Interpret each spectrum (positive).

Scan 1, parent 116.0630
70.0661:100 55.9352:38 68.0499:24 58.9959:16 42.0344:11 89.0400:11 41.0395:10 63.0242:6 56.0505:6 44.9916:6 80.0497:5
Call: No confident match or formula.

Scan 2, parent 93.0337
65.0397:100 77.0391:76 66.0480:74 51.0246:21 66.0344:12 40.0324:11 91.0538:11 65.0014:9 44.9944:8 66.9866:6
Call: Ion formula probably C6H5O+.

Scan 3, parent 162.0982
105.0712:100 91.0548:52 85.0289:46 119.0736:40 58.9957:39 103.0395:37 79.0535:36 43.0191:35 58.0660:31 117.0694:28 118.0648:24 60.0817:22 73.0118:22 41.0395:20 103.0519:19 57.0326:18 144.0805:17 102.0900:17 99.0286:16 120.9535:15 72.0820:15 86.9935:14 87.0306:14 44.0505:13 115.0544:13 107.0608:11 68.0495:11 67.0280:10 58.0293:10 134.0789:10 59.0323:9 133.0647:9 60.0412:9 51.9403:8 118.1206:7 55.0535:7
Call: By mass alone: 67.0280 C3H3N2+, 55.0535 C4H7+.

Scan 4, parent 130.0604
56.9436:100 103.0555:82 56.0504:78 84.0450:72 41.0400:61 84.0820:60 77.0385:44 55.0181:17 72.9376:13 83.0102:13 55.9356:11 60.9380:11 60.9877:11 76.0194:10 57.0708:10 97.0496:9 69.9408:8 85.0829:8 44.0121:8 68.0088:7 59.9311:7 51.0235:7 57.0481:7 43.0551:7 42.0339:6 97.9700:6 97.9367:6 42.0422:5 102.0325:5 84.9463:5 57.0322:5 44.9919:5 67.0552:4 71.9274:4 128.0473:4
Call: By mass alone: 84.0450 C4H6NO+, 56.0504 C3H6N+, 55.0181 C3H3O+, 42.0339 C2H4N+. Commonly read as 84.0450 (glutamate or glutamine fragment), though other structures fit.

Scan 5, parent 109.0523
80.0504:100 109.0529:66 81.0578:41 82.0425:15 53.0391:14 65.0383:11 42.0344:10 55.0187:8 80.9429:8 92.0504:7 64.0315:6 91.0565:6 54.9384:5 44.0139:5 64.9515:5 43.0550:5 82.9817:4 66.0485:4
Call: Precursor loses HCN to 82.0425, CO to 81.0578. By mass alone: 92.0504 C6H6N+, 80.0504 C5H6N+, 65.0383 C5H5+, 55.0187 C3H3O+, 53.0391 C4H5+, 42.0344 C2H4N+.

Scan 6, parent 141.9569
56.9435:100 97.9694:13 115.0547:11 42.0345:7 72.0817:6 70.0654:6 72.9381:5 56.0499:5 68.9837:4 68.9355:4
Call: No annotation.

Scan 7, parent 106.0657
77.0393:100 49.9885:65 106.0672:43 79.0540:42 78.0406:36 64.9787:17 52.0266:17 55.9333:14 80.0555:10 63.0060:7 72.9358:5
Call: Precursor loses HCN to 79.0540. By mass alone: 79.0540 C6H7+, 77.0393 C6H5+.

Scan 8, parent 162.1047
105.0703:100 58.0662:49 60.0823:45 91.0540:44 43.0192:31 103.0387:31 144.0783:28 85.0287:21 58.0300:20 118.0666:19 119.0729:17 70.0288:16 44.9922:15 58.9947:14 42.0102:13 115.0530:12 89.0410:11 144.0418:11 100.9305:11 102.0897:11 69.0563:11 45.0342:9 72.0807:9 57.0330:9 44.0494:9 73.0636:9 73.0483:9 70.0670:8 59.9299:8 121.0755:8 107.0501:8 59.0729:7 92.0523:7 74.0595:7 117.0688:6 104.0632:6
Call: By mass alone: 107.0501 C7H7O+, 105.0703 C8H9+, 91.0540 C7H7+, 72.0807 C4H10N+, 58.0662 C3H8N+, 44.0494 C2H6N+. Commonly read as 91.0540 (benzyl or tropylium), though other structures fit.

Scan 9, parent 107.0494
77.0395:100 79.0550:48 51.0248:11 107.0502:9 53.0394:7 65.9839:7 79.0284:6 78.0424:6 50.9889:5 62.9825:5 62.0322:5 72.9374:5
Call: Precursor loses CO to 79.0550, CH2O to 77.0395. Candidate ion formulas, none certain: C7H7O+ (43% of fragment height). If C7H7O+: main product ions: 79.0550 C6H7+, 77.0395 C6H5+, 53.0394 C4H5+. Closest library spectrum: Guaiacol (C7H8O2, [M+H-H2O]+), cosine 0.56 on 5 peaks; too weak to name it.

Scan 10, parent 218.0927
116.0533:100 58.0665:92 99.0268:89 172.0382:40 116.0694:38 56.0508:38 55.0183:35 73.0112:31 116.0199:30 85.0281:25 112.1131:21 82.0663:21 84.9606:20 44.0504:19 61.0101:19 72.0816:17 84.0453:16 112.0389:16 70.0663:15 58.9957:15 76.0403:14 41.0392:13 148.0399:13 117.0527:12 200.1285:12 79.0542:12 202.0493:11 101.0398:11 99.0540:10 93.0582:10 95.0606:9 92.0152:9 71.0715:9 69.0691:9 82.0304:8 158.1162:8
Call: By mass alone: 116.0694 C5H10NO2+, 112.0389 C5H6NO2+, 95.0606 C5H7N2+, 85.0281 C4H5O2+, 84.0453 C4H6NO+, 79.0542 C6H7+, 76.0403 C2H6NO2+, 72.0816 C4H10N+, 69.0691 C5H9+, 55.0183 C3H3O+, 44.0504 C2H6N+, 41.0392 C3H5+. Commonly read as 84.0453 (glutamate or glutamine fragment), though other structures fit.

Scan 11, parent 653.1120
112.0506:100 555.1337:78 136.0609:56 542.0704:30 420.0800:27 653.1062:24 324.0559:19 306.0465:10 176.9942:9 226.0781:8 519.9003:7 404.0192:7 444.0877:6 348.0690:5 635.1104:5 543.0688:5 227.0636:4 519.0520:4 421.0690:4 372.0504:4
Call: Tentatively Nc1ccn(C2OC(COP(=O)(O)OC3C(COP(=O)(O)O)OC(n4cnc5c(N)ncnc54)C3O)C(O)C2O)c(=O)n1 or a related isomer (C19H26N8O14P2, [M+H]+). Class: Pyrimidine nucleotides.
Possible structures for C19H26N8O14P2 [M+H]+ (probability): Nc1ccn(C2OC(COP(=O)(O)OC3C(CO)OC(n4cnc5c(N)ncnc54)C3OP(=O)(O)O)C(O)C2O)c(=O)n1: 11%; Nc1ccn(C2OC(COP(=O)(O)OC3C(COP(=O)(O)O)OC(n4cnc5c(N)ncnc54)C3O)C(O)C2O)c(=O)n1: 10%; Nc1ccn(C2OC(COP(=O)(O)OC3C(CO)OC(n4cnc5c(N)ncnc54)C3O)C(OP(=O)(O)O)C2O)c(=O)n1: 7%; Nc1ccn(C2OC(COP(=O)(O)OC3C(O)C(COP(=O)(O)O)OC3n3cnc4c(N)ncnc43)C(O)C2O)c(=O)n1: 3%; other: 69%
Peak formulas, by exact mass: 112.0506 C4H6N3O+; 176.9942 C5H6O5P+; 555.1337 C19H24N8O10P+ loss of H3PO4; 653.1062 C19H27N8O14P2+ precursor

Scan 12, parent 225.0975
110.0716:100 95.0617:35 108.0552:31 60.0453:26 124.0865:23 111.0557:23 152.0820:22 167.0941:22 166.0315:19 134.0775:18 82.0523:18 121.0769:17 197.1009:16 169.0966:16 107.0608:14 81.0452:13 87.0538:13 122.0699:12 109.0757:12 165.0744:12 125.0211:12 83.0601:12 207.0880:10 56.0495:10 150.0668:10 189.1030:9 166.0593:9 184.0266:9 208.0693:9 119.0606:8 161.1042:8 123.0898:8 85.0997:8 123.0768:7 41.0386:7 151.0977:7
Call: Ion C9H13N4O3+, likely [M+H]+ of C9H12N4O3; structure open.
Peak formulas, by exact mass: 41.0386 C3H5+; 56.0495 C3H6N+; 60.0453 C2H6NO+; 81.0452 C4H5N2+; 83.0601 C4H7N2+; 85.0997 C6H13+; 87.0538 C3H7N2O+; 107.0608 C6H7N2+; 108.0552 C5H6N3+; 109.0757 C6H9N2+; 110.0716 C5H8N3+; 111.0557 C5H7N2O+; 119.0606 C7H7N2+; 121.0769 C7H9N2+; 122.0699 C6H8N3+; 124.0865 C6H10N3+; 150.0668 C7H8N3O+ loss of C2H5NO2; 151.0977 C7H11N4+ loss of C2H2O3; 152.0820 C7H10N3O+ loss of C2H3NO2; 169.0966 C8H13N2O2+ loss of CN2O; 207.0880 C9H11N4O2+ loss of H2O

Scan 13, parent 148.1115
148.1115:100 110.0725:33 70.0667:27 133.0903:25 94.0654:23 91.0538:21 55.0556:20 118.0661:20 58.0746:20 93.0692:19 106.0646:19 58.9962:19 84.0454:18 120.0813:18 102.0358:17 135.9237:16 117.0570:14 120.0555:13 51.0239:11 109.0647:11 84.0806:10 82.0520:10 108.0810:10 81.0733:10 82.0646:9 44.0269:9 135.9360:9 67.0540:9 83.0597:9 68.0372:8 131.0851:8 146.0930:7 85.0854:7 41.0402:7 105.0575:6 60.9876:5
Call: Ion C10H14N+, likely [M+H]+ of C10H13N; structure open.

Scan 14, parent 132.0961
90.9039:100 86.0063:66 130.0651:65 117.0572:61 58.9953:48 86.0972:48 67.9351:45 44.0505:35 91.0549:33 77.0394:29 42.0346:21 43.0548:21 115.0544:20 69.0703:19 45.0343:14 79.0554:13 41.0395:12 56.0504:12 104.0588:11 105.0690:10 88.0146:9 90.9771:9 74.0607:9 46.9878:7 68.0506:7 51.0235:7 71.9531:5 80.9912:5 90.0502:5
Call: By mass alone: 77.0394 C6H5+.

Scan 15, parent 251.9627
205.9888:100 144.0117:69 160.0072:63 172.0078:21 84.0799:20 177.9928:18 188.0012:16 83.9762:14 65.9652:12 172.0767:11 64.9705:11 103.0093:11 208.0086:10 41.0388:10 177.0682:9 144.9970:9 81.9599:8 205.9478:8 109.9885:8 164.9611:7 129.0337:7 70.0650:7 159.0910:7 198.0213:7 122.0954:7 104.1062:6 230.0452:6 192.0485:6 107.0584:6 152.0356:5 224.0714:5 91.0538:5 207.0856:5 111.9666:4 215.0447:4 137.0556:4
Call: By mass alone: 41.0388 C3H5+. Candidate ion formulas, none certain: C6H6NO6S2+ (49% of fragment height).

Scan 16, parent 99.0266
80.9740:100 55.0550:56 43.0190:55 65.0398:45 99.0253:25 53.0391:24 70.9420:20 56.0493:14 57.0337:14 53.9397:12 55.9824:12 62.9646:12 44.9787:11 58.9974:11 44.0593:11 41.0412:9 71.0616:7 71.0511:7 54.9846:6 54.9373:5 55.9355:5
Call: Ion formula probably C5H7S+. The call may need more than this one scan. Much of the strong signal is not assigned to this ion.

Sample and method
Organism: Homo sapiens
Mass spectrometer: 6545 Q-TOF LC/MS
Title: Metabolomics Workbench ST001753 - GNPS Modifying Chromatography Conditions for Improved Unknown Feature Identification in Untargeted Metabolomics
